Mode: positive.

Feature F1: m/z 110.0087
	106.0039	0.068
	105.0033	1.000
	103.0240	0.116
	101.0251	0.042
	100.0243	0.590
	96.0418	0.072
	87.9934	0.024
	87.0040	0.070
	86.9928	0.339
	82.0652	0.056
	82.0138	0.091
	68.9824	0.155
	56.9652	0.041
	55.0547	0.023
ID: Probably not a sample metabolite as such: magnesium adduct ion, MgC3H4NO2+. Eluted at 0.4 min.

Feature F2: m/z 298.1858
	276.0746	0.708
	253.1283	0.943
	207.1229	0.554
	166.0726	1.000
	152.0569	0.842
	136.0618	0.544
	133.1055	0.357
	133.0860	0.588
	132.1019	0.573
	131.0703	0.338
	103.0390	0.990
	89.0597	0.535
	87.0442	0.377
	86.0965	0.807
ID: Ion formula C12H28NO7+; adduct and structure open. This scan alone may not settle the call. Eluted at 0.4 min.
Peak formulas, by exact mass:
87.0442 C4H7O2+
89.0597 C4H9O2+
103.0390 C4H7O3+
131.0703 C6H11O3+
207.1229 C9H19O5+ (loss of C3H9NO2)
253.1283 C10H21O7+ (loss of C2H7N)

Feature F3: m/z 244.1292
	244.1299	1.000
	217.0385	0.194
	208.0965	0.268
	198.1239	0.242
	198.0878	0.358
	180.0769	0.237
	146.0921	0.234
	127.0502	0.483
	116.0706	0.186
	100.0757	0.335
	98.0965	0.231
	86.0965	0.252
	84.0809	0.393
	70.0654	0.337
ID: Tentative composition C10H18N3O4+. Eluted at 0.4 min.
Peak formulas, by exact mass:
70.0654 C4H8N+
84.0809 C5H10N+
86.0965 C5H12N+
98.0965 C6H12N+
100.0757 C5H10NO+
116.0706 C5H10NO2+
127.0502 C5H7N2O2+
146.0921 C5H12N3O2+ (loss of C5H6O2)
180.0769 C8H10N3O2+ (loss of C2H8O2)
198.0878 C8H12N3O3+ (loss of C2H6O)
198.1239 C9H16N3O2+ (loss of CH2O2)
244.1299 precursor

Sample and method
Sample origin: Homo sapiens
Instrument: Q Exactive
Study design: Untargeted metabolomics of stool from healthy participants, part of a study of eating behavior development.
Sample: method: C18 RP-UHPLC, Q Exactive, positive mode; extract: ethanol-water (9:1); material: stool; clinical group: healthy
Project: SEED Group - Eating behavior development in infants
Tags: Metabolomics
Repository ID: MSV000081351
